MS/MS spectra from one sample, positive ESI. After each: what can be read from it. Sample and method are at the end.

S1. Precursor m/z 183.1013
55.054 3 C4H7+
67.054 3 C5H7+
72.937 3
79.054 2 C6H7+
80.049 7
81.070 2 C6H9+
83.049 2 C5H7O+
93.070 4 C7H9+ (C3H6O3 lost)
95.049 4 C6H7O+ (C4H8O2 lost)
95.085 3 C7H11+ (C3H4O3 lost)
97.065 3 C6H9O+ (C4H6O2 lost)
109.101 2 C8H13+ (C2H2O3 lost)
111.044 8 C6H7O2+ (C4H8O lost)
113.963 18
119.085 3 C9H11+ (CH2O2 + H2O lost)
121.064 1 C8H9O+ (C2H6O2 lost)
122.060 31
123.044 13 C7H7O2+ (C3H8O lost)
123.063 5
123.080 4 C8H11O+ (C2H4O2 lost)
125.060 11 C7H9O2+ (C3H6O lost)
131.974 9
137.096 14 C9H13O+ (CH2O2 lost)
139.075 12 C8H11O2+ (C2H4O lost)
140.070 3
141.958 5
142.049 1
142.086 2
147.080 2 C10H11O+ (2 H2O lost)
157.086 2 C8H13O3+ (C2H2 lost)
159.969 7
164.070 2
165.091 26 C10H13O2+ (H2O lost)
166.084 3
167.070 7 C9H11O3+ (CH4 lost)
183.101 100 C10H15O3+ (precursor)
Call: Likely formula C10H14O3 ([M+H]+, ion C10H15O3+). (p = 0.76). tR 3.1 min.

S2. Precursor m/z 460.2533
81.070 3
84.081 7 C5H10N+
85.065 6 C5H9O+
99.044 13 C5H7O2+
102.091 5 C5H12NO+
123.117 6 C9H15+
139.072 48
144.065 5 C6H10NO3+
145.049 4 C6H9O4+
151.073 5
158.081 3
159.065 99 C7H11O4+
160.068 4
184.169 5 C11H22NO+
229.086 7 C14H13O3+
246.133 3
273.075 17
291.086 16
320.133 25 C13H22NO8+
360.164 83 C16H26NO8+
361.167 9
429.152 6
460.253 100 C22H38NO9+ (precursor)
Call: Likely formula C22H37NO9 ([M+H]+, ion C22H38NO9+). (p = 0.76). tR 3.2 min.
Possible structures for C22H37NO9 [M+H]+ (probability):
  COC(=O)CCC(=O)OCCOC(=O)CCC(=O)OCCN1C(C)(C)CC(O)CC1(C)C (in silico) 0.18
  something else 0.82

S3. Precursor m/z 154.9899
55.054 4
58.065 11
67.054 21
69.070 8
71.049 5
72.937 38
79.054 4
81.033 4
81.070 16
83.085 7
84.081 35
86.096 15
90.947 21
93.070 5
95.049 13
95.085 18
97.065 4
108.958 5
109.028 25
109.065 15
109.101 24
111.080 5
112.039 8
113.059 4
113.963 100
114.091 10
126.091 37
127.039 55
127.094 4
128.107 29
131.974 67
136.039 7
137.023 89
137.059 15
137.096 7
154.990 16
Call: Probably not a sample metabolite as such: iron adduct ion, FeC4H7N2O+. (p = 0.93). tR 3.4 min.

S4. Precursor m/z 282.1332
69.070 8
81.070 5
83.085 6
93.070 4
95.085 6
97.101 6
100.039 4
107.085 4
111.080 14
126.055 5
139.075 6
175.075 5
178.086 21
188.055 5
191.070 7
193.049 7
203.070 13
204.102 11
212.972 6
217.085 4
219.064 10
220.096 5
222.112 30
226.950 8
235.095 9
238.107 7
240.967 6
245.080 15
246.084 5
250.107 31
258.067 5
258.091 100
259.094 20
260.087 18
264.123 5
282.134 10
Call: Likely formula C14H19NO5 ([M+H]+, ion C14H20NO5+). tR 3.4 min.

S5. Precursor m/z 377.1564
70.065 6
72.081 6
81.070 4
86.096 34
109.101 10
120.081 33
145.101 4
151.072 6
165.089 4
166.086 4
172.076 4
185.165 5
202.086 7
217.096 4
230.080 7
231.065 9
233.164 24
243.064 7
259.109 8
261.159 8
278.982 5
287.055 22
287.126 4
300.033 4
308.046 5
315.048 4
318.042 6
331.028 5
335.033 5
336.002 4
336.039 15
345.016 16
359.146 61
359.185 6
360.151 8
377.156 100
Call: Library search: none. No formula scored well. Mass differences fit H2O to 359.146. Fragments with one fitting formula: 145.101 C11H13+, 120.081 C8H10N+, 109.101 C8H13+, 86.096 C5H12N+, 81.070 C6H9+, 72.081 C4H10N+, 70.065 C4H8N+. tR 3.4 min.

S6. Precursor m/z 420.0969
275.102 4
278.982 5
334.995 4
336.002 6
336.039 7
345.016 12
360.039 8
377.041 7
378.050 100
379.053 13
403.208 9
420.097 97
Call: Probably not a sample metabolite as such: iron adduct ion, FeC18H24N2O6+. (p = 0.83). tR 3.4 min.

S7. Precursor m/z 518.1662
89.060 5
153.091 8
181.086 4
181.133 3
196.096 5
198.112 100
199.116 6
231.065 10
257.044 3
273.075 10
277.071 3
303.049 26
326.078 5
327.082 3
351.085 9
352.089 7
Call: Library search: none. No formula scored well. tR 3.6 min.

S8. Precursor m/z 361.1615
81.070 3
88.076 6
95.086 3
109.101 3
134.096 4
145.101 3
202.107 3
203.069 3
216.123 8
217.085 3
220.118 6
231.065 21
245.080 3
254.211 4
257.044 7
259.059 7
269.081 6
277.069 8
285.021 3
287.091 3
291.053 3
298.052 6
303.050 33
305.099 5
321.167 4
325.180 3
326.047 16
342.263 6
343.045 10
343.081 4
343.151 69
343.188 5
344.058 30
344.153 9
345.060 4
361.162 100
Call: Likely formula C18H26O6 ([M+Na]+, ion C18H26NaO6+). tR 3.7 min.

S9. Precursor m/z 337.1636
87.044 40 C4H7O2+
99.044 40 C5H7O2+
115.039 23 C5H7O3+
119.085 46 C9H11+
133.101 38 C10H13+
145.101 16 C11H13+
157.101 11 C12H13+
159.116 14 C12H15+
161.096 80 C11H13O+
175.111 36 C12H15O+
177.127 63 C12H17O+
179.106 75 C11H15O2+
193.122 26 C12H17O2+
195.116 13 C15H15+
203.106 28 C13H15O2+
205.122 11 C13H17O2+
213.127 19 C15H17O+
221.117 28 C13H17O3+
223.111 13 C16H15O+
227.143 10 C16H19O+
231.065 43
237.127 23 C17H17O+
240.966 14
241.122 44 C16H17O2+ (C2H8O4 lost)
255.138 45 C17H19O2+ (CH6O4 lost)
257.044 14
259.060 11
259.133 18 C16H19O3+ (C2H6O3 lost)
265.122 20 C18H17O2+ (H8O4 lost)
273.148 24 C17H21O3+ (CH2O2 + H2O lost)
277.070 9
283.132 66 C18H19O3+ (3 H2O lost)
301.143 73 C18H21O4+ (2 H2O lost)
303.049 100
319.153 49 C18H23O5+ (H2O lost)
337.163 30 C18H25O6+ (precursor)
Call: Likely formula C18H24O6 ([M+H]+, ion C18H25O6+). (p = 0.79). tR 3.7 min.

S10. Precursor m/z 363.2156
81.070 25 C6H9+
86.060 36
87.044 31 C4H7O2+
95.085 26 C7H11+
99.044 27 C5H7O2+
105.070 22 C8H9+
107.085 27 C8H11+
109.101 37 C8H13+
119.085 43 C9H11+
121.101 27 C9H13+
126.018 43
131.085 22 C10H11+
133.101 40 C10H13+
145.101 75 C11H13+
147.117 24 C11H15+
159.117 85 C12H15+
161.096 31 C11H13O+
161.132 30 C12H17+
186.039 60
187.112 31 C13H15O+
187.148 100 C14H19+
201.163 61 C15H21+
205.158 33 C14H21O+
219.065 25 C12H11O4+
219.174 23 C15H23O+
229.122 24 C15H17O2+
229.158 32 C16H21O+
241.122 25
247.169 50 C16H23O2+
261.076 36
309.184 23 C21H25O2+ (3 H2O lost)
320.148 32
327.194 54 C21H27O3+ (2 H2O lost)
345.205 87 C21H29O4+ (H2O lost)
346.164 25
363.216 45 C21H31O5+ (precursor)
Call: Likely formula C21H30O5 ([M+H]+, ion C21H31O5+). (p = 0.73). tR 3.7 min.

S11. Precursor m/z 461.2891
85.065 7 C5H9O+
95.085 4 C7H11+
107.085 3
109.065 4 C7H9O+
113.059 5 C6H9O2+
121.064 4
123.080 8 C8H11O+
135.080 4 C9H11O+
145.101 5 C11H13+
149.096 4
161.096 5 C11H13O+
163.111 4
173.096 5 C12H13O+
217.158 5 C15H21O+
227.142 5 C16H19O+
265.159 4
293.189 3
311.200 13 C21H27O2+
313.216 4
329.210 18 C21H29O3+
337.215 8
357.206 6 C22H29O4+
378.050 24
379.051 3
389.246 8 C27H33O2+ (H8O4 lost)
407.257 38 C27H35O3+ (3 H2O lost)
408.260 7
413.101 4
420.097 30
421.100 5
424.255 4
425.267 100 C27H37O4+ (2 H2O lost)
426.271 20
443.278 34 C27H39O5+ (H2O lost)
444.281 5
461.289 54 C27H41O6+ (precursor)
Call: Likely formula C27H40O6 ([M+H]+, ion C27H41O6+). (p = 0.80). tR 3.8 min.

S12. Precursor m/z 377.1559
272.092 9
275.125 3
285.021 4
342.042 4
358.074 3
359.146 100 C18H24NaO6+ (H2O lost)
359.181 4
360.053 9
360.148 12
377.156 87 C18H26NaO7+ (precursor)
Call: Likely formula C18H26O7 ([M+Na]+, ion C18H26NaO7+). A better scan would help confirm this. (p = 0.90). tR 3.9 min.

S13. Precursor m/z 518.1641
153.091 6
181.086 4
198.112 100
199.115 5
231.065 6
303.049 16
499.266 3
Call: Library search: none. Tentative formulas, best first: C25H28NO11+ (score 0.88, explains 83%). Top candidate: [M+NH4]+ of C25H24O11. If C25H28NO11+: peaks explained: 303.049 C15H11O7+, 231.065 C13H11O4+, 198.112 C10H16NO3+, 153.091 C9H13O2+. tR 3.9 min.

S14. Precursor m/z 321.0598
86.096 3
123.044 4 C7H7O2+
163.111 7
175.075 4 C11H11O2+
181.122 4
203.070 8 C12H11O3+
204.078 6
205.085 4 C12H13O3+
229.049 5 C13H9O4+ (C2H4O4 lost)
231.065 100 C13H11O4+ (C2H2O4 lost)
232.068 9
233.080 5 C13H13O4+ (C2O4 lost)
243.065 5 C14H11O4+ (CH2O4 lost)
257.044 11 C14H9O5+ (CH2O2 + H2O lost)
259.060 6 C14H11O5+ (CH2O3 lost)
267.137 5
275.054 7 C14H11O6+ (CH2O2 lost)
277.070 37 C14H13O6+ (CO2 lost)
278.073 3
285.148 6
303.049 47 C15H11O7+ (H2O lost)
303.158 8
304.052 4
321.059 34 C15H13O8+ (precursor)
Call: [M+H]+ of C15H12O8; a weak lead is alternarian acid, COc1cc(O)c(C(=O)O)c(-c2c(C)cc(C(=O)O)oc2=O)c1 or something close to it. (p = 0.55). tR 4.0 min.
Possible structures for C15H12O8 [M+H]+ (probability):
  alternarian acid, COc1cc(O)c(C(=O)O)c(-c2c(C)cc(C(=O)O)oc2=O)c1 0.10
  Alternatain B, COc1cc(O)c(C(=O)O)c(-c2cc(=O)oc(C(=O)O)c2C)c1 0.05
  something else 0.85

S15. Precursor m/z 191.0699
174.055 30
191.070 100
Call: Composition C11H11O3+; not identified further. A better scan would help confirm this. tR 4.1 min.

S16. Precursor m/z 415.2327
58.065 100 C3H8N+
86.096 14 C5H12N+
113.071 3
115.086 14 C5H11N2O+
132.081 19 C9H10N+
134.096 14 C9H12N+
141.066 53 C6H9N2O2+
143.081 7 C6H11N2O2+
160.075 100 C10H10NO+
161.079 7
169.060 73 C7H9N2O3+
170.064 3
171.149 22 C9H19N2O+
188.071 4 C11H10NO2+
189.102 15 C11H13N2O+
199.144 14 C10H19N2O2+
210.160 14 C11H20N3O+
217.097 33 C12H13N2O2+
238.154 36 C12H20N3O2+
239.157 4
256.181 17 C16H22N3+
261.123 4
282.144 3
302.149 22 C16H20N3O3+
312.170 45 C18H22N3O2+
313.174 6
327.169 4
330.180 11 C18H24N3O3+ (C4H7NO lost)
358.212 9 C20H28N3O3+ (C2H3NO lost)
370.199 3
415.236 47 C22H31N4O4+ (precursor)
Call: [M+H]+ of C22H30N4O4; a weak lead is Tentoxin, CC(C)CC1NC(=O)C(C)N(C)C(=O)CNC(=O)C(=Cc2ccccc2)N(C)C1=O or something close to it. Class: Carboxylic acids and derivatives. (p = 0.67). tR 4.1 min.
Possible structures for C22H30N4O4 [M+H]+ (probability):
  Tentoxin, CC(C)CC1NC(=O)C(C)N(C)C(=O)CNC(=O)C(=Cc2ccccc2)N(C)C1=O 0.67
  something else 0.33

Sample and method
Organism or sample type: Alternaria
Acquired on: Q Exactive
Time: 3 weeks
Material: fungal culture extract
Extract: ethyl acetate
Method: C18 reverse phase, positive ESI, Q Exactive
Title: Chemical and Genetic Fungal Diversity
Tags: LCMS, ALTERNARIA
